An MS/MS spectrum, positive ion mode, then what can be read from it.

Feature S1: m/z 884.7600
strong (>30%): 587.5503 599.5560 [C37H75O5+] 867.7671 [C56H101NO5+•]
medium (5-30%): 585.5486 589.5674 [C43H73+] 849.7904
weak (<5%): 575.6011 601.5610 613.5634 868.8057
Annotation?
Tentative composition C56H102NO6+. This scan alone may not settle the call. Elutes at 68.6 min.

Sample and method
Source: Mus musculus
Instrument: LTQ Orbitrap Velos
Sample: method: lipidomics LC-MS/MS positive mode, LTQ Orbitrap Velos; time: 4 days; treatment: mock infection (PBS); material: lung
Dataset: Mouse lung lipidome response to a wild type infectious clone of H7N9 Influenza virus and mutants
